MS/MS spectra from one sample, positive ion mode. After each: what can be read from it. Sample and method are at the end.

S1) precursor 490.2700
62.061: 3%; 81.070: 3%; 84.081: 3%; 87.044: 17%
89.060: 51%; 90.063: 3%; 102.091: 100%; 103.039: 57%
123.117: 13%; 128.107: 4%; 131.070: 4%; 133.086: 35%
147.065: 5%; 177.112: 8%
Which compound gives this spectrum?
Low-mass fragments fit 123.117 C9H15+, 103.039 C4H7O3+, 89.060 C4H9O2+, 87.044 C4H7O2+. Possible markers: 89.060 (polyethylene glycol unit). Candidate ion formulas, none certain: C20H46NO8P2+ (score 0.14, explains 93%). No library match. Eluted at 118 s.

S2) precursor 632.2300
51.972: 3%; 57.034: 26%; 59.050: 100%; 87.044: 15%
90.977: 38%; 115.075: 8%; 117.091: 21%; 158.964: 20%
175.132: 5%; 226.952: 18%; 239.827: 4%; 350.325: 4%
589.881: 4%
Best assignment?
Low-mass fragments fit 87.044 C4H7O2+, 59.050 C3H7O+, 57.034 C3H5O+. No confident formula. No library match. Eluted at 417 s.

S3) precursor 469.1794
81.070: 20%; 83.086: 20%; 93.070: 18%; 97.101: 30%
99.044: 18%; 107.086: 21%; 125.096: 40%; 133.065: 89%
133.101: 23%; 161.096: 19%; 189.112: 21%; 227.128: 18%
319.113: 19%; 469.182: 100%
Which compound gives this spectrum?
Low-mass fragments fit 133.101 C10H13+, 107.086 C8H11+, 97.101 C7H13+, 93.070 C7H9+, 83.086 C6H11+, 81.070 C6H9+. Candidate ion formulas, none certain: C25H29N2O5S+ (score 0.24, explains 100%); C21H29N2O10+ (score 0.11, explains 100%). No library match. Eluted at 193 s.

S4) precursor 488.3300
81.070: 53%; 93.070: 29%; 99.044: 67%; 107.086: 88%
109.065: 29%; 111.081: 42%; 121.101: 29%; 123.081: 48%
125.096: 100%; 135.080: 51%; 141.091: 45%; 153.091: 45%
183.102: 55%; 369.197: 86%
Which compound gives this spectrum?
Low-mass fragments fit 121.101 C9H13+, 107.086 C8H11+, 93.070 C7H9+, 81.070 C6H9+. Candidate ion formulas, none certain: C28H46N3O2S+ (score 0.08, explains 93%). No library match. Eluted at 166 s.

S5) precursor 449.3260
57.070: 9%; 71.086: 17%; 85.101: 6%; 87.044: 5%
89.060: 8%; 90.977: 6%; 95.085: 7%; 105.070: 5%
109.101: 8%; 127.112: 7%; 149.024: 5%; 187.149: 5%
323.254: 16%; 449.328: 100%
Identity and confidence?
Low-mass fragments fit 109.101 C8H13+, 105.070 C8H9+, 95.085 C7H11+, 89.060 C4H9O2+, 87.044 C4H7O2+, 85.101 C6H13+, 71.086 C5H11+, 57.070 C4H9+. Possible markers: 89.060 (polyethylene glycol unit). No confident formula. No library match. Eluted at 298 s.

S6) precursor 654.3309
57.070: 71% (C4H9+); 69.070: 8% (C5H9+); 76.076: 11%; 83.049: 26% (C5H7O+)
147.117: 54% (C11H15+); 239.049: 14%; 337.023: 83% (C11H15O8P2+); 393.088: 35% (C15H23O8P2+)
394.092: 11%; 525.181: 61% (C25H35O8P2+ (loss of C8H19N)); 581.243: 100% (C29H43O8P2+ (loss of C4H11N)); 582.248: 29%
637.306: 85% (C33H51O8P2+ (loss of NH3)); 638.316: 21% (C33H52O8P2+•)
Identity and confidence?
Best ion formula, uncertain: C33H54NO8P2+. Eluted at 307 s.
Structure candidates for C33H50O8P2 [M+NH4]+, most likely first: 0.51 CC(C)(C)c1ccc(OP2(=O)OCC3(CO2)COP(=O)(Oc2ccc(C(C)(C)C)cc2C(C)(C)C)OC3)c(C(C)(C)C)c1; 0.49 none of these

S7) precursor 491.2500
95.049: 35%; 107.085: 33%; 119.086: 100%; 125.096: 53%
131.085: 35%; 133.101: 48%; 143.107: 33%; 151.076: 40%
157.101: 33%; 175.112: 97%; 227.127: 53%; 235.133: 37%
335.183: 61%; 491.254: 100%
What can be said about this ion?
Low-mass fragments fit 157.101 C12H13+, 133.101 C10H13+, 131.085 C10H11+, 119.086 C9H11+, 107.085 C8H11+. Candidate ion formulas, none certain: C23H39O11+ (score 0.42, explains 94%). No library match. Eluted at 191 s.

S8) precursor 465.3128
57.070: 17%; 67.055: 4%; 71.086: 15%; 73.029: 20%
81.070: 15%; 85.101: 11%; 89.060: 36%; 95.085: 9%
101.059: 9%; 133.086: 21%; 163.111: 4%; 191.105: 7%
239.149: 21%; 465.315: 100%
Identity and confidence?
Low-mass fragments fit 95.085 C7H11+, 89.060 C4H9O2+, 85.101 C6H13+, 81.070 C6H9+, 73.029 C3H5O2+, 71.086 C5H11+, 67.055 C5H7+, 57.070 C4H9+. Possible markers: 89.060 (polyethylene glycol unit). No confident formula. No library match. Eluted at 316 s.

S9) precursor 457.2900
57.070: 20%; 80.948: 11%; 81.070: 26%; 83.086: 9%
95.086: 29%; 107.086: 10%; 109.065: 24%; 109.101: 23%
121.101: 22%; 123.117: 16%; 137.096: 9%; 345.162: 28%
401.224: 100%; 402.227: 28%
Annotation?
Low-mass fragments fit 123.117 C9H15+, 121.101 C9H13+, 109.101 C8H13+, 107.086 C8H11+, 95.086 C7H11+, 83.086 C6H11+, 81.070 C6H9+, 57.070 C4H9+. No confident formula. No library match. Eluted at 328 s.

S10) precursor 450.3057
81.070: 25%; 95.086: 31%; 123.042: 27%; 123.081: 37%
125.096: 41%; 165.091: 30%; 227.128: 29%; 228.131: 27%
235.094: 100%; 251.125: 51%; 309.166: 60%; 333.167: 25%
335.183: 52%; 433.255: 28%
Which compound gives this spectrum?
Low-mass fragments fit 95.086 C7H11+, 81.070 C6H9+. No confident formula. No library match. Eluted at 179 s.

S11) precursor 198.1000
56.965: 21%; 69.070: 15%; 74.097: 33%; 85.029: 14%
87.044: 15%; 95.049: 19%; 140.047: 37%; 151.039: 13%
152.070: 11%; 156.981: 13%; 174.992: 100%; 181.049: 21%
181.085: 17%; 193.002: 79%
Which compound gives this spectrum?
Best ion formula, uncertain: C7H12N5O2+. This ion alone may not settle the call. Much of the strong signal is not assigned to this ion. Eluted at 22 s.

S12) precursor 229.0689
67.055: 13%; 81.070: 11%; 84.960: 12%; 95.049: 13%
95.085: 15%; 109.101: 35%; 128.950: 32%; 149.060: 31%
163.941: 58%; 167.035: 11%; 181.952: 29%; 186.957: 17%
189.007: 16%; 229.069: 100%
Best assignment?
Best ion formula, uncertain: C9H10N4NaO2+. This ion alone may not settle the call. Eluted at 37 s.

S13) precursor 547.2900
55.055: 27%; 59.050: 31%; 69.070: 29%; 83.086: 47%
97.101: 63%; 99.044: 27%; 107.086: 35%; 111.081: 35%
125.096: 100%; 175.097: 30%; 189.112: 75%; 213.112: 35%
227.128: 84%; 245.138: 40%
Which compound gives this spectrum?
Low-mass fragments fit 107.086 C8H11+, 97.101 C7H13+, 83.086 C6H11+, 69.070 C5H9+, 59.050 C3H7O+, 55.055 C4H7+. Candidate ion formulas, none certain: C30H43O9+ (score 0.32, explains 100%). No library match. Eluted at 202 s.

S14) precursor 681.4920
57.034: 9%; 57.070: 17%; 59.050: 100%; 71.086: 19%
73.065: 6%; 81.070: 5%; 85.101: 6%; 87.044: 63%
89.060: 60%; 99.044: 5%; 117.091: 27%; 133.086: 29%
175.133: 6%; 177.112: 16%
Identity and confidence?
Low-mass fragments fit 89.060 C4H9O2+, 87.044 C4H7O2+, 85.101 C6H13+, 81.070 C6H9+, 71.086 C5H11+, 59.050 C3H7O+, 57.070 C4H9+, 57.034 C3H5O+. Possible markers: 89.060 (polyethylene glycol unit). Candidate ion formulas, none certain: C39H69O9+ (score 0.36, explains 97%). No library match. Eluted at 337 s.

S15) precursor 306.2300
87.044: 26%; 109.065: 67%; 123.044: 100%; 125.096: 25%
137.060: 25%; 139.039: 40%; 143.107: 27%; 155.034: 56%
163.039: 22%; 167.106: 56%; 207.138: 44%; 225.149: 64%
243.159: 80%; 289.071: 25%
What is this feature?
Low-mass fragments fit 87.044 C4H7O2+. No confident formula. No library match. Eluted at 97 s.

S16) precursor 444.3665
57.070: 12% (C4H9+); 71.086: 8% (C5H11+); 81.070: 9% (C6H9+); 83.086: 9% (C6H11+)
90.977: 10%; 93.070: 9% (C7H9+); 95.049: 100% (C6H7O+); 95.086: 11% (C7H11+)
109.101: 15% (C8H13+); 111.081: 34% (C7H11O+); 113.060: 8% (C6H9O2+); 121.101: 8% (C9H13+)
135.080: 25% (C9H11O+); 153.091: 35% (C9H13O2+)
Best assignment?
Best ion formula, uncertain: C25H50NO5+. Eluted at 321 s.

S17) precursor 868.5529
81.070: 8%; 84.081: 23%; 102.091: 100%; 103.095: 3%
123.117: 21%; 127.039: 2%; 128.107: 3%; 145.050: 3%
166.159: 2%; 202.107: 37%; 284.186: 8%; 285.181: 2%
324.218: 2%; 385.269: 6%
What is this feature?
Low-mass fragments fit 123.117 C9H15+, 84.081 C5H10N+, 81.070 C6H9+. Possible markers: 84.081 (lysine or pipecolate immonium). No confident formula. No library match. Eluted at 112 s.

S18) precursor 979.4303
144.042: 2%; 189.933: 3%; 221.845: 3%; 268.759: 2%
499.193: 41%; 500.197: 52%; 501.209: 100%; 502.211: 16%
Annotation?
Best ion formula, uncertain: C50H68NaO18+. Eluted at 140 s.

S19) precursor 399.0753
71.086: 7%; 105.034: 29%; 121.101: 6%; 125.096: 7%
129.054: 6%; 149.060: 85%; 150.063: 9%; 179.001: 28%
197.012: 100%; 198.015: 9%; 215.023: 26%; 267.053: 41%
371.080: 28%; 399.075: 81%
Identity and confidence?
Losses from the precursor: CO to 371.080. Low-mass fragments fit 121.101 C9H13+, 71.086 C5H11+. Candidate ion formulas, none certain: C18H15N4O5S+ (score 0.18, explains 100%); C17H19O9S+ (score 0.09, explains 96%). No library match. Eluted at 233 s.

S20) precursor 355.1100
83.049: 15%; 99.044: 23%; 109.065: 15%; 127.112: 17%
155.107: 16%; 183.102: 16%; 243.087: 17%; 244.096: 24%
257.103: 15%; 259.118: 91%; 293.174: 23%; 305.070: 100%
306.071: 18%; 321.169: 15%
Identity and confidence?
Low-mass fragments fit 155.107 C9H15O2+. No confident formula. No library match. Eluted at 172 s.

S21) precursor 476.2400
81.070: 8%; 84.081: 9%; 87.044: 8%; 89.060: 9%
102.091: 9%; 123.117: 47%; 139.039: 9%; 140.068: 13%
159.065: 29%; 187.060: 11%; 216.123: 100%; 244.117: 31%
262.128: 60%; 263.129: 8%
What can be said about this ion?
Low-mass fragments fit 123.117 C9H15+, 89.060 C4H9O2+, 87.044 C4H7O2+, 84.081 C5H10N+, 81.070 C6H9+. Candidate ion formulas, none certain: C22H39NO8P+ (score 0.34, explains 89%); C24H34N3O7+ (score 0.11, explains 86%). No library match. Eluted at 115 s.

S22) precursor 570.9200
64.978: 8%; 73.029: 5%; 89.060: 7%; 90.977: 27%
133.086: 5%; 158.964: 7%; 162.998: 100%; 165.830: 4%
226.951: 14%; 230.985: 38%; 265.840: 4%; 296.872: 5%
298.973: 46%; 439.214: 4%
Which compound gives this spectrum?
Reads as inorganic or metal-containing ion. Eluted at 453 s.

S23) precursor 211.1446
95.049: 5% (C6H7O+ (loss of C5H12N2O)); 99.044: 11% (C5H7O2+ (loss of C6H12N2)); 105.034: 52% (C7H5O+ (loss of C4H14N2O)); 106.037: 4%
109.065: 4% (C7H9O+ (loss of C4H10N2O)); 123.080: 5% (C8H11O+ (loss of C3H8N2O)); 149.060: 91%; 150.063: 11%
165.139: 7% (C10H17N2+ (loss of CH2O2)); 168.077: 4%; 169.049: 4%; 193.134: 83% (C11H17N2O+ (loss of H2O))
194.137: 11%; 211.144: 100% (C11H19N2O2+ (precursor))
Identity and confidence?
Ion C11H19N2O2+, likely [M+H]+ of C11H18N2O2; structure open. Eluted at 99 s.
Structure candidates for C11H18N2O2 [M+H]+, most likely first: 0.38 8-(1H-imidazol-5-yl)octanoic acid, O=C(O)CCCCCCCc1cnc[nH]1; 0.62 none of these

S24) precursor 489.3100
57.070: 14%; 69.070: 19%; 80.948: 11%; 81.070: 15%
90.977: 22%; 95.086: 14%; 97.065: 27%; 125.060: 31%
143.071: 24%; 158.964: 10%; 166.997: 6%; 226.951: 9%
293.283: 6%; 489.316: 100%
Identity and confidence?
Low-mass fragments fit 95.086 C7H11+, 81.070 C6H9+, 69.070 C5H9+, 57.070 C4H9+. No confident formula. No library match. Eluted at 296 s.

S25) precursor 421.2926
57.070: 26% (C4H9+); 71.086: 32% (C5H11+); 73.029: 12% (C3H5O2+); 80.948: 6%
85.101: 21% (C6H13+); 89.060: 100%; 90.977: 8%; 107.070: 8% (C4H11O3+)
133.086: 45%; 151.097: 6% (C6H15O4+); 177.112: 10%; 195.123: 67% (C8H19O5+)
405.357: 15%; 421.293: 31% (C23H42NaO5+ (precursor))
Which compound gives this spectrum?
Best ion formula, uncertain: C23H42NaO5+. Eluted at 320 s.

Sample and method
Mass spectrometer: Q Exactive
Run details: method: C18 reverse phase, positive ESI, Q Exactive; run type: blank
